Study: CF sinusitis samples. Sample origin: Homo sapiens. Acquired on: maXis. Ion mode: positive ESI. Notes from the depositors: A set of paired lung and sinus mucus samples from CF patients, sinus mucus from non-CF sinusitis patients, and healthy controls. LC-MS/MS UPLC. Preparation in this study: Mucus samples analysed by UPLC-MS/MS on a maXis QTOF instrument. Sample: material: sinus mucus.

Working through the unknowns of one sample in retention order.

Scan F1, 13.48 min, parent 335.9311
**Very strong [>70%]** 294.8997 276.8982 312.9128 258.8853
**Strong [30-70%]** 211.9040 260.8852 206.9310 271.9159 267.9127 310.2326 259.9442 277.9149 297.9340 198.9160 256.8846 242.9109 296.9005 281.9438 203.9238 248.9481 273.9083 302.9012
Reads as inorganic or metal-containing ion. Estimated probability 0.65.

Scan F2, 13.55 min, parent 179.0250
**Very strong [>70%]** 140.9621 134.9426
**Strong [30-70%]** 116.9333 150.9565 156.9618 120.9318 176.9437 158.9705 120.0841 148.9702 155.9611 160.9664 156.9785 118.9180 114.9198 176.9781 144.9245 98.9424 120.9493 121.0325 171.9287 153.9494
Reads as inorganic or metal-containing ion. Estimated probability 0.65.

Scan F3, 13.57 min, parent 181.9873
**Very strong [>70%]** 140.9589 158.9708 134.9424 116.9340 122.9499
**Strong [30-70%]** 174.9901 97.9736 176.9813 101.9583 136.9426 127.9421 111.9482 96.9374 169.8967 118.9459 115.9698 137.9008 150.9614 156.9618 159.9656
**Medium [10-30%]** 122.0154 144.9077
Reads as inorganic or metal-containing ion. Estimated probability 0.65.

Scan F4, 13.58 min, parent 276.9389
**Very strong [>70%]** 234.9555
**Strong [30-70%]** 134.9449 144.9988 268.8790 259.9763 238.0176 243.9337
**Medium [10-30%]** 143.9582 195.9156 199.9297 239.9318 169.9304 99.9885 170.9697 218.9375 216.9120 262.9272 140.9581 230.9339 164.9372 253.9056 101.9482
Reads as inorganic or metal-containing ion. Estimated probability 0.65.

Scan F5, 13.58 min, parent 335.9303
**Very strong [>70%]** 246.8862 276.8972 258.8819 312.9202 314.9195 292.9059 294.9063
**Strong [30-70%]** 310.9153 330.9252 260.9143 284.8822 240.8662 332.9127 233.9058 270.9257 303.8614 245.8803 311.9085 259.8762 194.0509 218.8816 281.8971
Reads as inorganic or metal-containing ion. Estimated probability 0.65.

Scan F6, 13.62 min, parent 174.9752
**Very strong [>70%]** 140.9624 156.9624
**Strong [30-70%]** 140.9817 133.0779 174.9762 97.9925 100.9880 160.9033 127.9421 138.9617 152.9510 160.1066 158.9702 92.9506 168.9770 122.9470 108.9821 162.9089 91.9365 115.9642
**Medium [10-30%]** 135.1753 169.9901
Reads as inorganic or metal-containing ion. Estimated probability 0.65.

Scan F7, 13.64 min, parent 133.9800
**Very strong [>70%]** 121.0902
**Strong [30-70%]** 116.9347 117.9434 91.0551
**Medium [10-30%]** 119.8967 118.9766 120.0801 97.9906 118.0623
Reads as inorganic or metal-containing ion. This scan alone may not settle the call. Estimated probability 0.70.

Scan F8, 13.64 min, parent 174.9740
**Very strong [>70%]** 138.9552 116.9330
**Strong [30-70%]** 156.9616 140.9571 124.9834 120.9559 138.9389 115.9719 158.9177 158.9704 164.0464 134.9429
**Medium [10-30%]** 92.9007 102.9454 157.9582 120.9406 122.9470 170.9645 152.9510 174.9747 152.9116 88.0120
Reads as inorganic or metal-containing ion. Estimated probability 0.65.

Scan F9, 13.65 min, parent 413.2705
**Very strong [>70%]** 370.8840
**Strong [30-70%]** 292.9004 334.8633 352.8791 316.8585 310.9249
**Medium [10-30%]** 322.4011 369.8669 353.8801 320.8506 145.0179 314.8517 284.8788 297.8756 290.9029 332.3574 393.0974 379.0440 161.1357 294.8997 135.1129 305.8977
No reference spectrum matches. No confident formula.

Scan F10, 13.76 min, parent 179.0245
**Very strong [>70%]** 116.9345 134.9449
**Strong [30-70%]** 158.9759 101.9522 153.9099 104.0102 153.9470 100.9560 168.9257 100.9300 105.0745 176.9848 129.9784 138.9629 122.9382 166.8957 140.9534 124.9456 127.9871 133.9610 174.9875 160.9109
Reads as inorganic or metal-containing ion. Estimated probability 0.65.

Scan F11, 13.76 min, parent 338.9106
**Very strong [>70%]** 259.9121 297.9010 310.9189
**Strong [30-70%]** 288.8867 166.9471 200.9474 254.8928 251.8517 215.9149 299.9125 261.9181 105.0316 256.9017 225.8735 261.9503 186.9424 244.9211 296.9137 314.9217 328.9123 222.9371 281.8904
Reads as inorganic or metal-containing ion. Estimated probability 0.65.

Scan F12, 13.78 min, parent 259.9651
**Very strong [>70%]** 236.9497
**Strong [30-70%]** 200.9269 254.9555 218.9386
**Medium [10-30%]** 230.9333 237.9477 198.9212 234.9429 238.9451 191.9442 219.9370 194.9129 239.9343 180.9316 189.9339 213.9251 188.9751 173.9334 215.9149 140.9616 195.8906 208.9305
Reads as inorganic or metal-containing ion. Estimated probability 0.65.

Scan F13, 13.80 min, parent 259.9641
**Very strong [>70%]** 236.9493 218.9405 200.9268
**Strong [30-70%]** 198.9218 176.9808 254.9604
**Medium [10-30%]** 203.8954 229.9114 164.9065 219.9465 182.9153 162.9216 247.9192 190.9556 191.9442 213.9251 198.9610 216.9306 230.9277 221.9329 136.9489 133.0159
Reads as inorganic or metal-containing ion. Estimated probability 0.65.

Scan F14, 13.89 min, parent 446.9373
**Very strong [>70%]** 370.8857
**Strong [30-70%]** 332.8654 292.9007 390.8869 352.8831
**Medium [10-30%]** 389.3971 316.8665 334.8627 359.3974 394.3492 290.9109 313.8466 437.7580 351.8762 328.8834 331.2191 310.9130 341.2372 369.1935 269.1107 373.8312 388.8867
Reads as inorganic or metal-containing ion. Estimated probability 0.65.

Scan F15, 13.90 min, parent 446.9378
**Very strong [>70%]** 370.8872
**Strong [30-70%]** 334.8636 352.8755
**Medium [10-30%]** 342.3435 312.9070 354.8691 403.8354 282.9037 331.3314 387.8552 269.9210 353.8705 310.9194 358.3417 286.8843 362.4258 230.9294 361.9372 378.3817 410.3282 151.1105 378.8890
Reads as inorganic or metal-containing ion. Estimated probability 0.65.

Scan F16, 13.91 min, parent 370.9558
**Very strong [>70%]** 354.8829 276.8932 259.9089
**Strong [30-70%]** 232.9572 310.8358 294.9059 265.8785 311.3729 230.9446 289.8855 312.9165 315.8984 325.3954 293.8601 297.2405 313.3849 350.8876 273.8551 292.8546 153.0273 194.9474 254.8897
Reads as inorganic or metal-containing ion. Estimated probability 0.65.

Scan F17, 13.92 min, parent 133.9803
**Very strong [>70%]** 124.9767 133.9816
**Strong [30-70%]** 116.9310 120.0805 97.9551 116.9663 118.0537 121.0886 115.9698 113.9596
Reads as inorganic or metal-containing ion. Estimated probability 0.65.

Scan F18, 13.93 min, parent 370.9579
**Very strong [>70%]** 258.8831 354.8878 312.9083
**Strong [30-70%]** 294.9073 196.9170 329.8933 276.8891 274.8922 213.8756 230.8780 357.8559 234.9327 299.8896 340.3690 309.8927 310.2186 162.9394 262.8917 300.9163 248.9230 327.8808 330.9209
Reads as inorganic or metal-containing ion. Estimated probability 0.65.

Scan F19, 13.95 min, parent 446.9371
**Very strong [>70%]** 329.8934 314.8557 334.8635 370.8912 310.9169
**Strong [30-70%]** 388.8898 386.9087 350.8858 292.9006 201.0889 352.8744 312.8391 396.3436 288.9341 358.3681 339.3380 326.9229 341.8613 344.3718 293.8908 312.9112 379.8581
Reads as inorganic or metal-containing ion. Estimated probability 0.65.

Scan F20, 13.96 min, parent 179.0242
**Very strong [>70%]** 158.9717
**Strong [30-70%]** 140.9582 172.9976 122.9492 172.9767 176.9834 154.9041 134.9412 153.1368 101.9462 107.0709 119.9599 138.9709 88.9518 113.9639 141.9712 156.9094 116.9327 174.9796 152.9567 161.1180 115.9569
Reads as inorganic or metal-containing ion. Estimated probability 0.65.

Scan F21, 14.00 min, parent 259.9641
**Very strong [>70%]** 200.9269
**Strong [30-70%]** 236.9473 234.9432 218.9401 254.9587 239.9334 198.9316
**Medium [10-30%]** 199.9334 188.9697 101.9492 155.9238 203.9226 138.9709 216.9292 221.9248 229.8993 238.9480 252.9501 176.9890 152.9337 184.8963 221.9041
Reads as inorganic or metal-containing ion. Estimated probability 0.65.

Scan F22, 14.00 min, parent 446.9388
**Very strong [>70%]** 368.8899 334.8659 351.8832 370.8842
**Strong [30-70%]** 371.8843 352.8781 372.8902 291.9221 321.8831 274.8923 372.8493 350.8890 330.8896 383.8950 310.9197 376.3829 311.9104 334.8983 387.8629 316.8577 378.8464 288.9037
Reads as inorganic or metal-containing ion. Estimated probability 0.65.
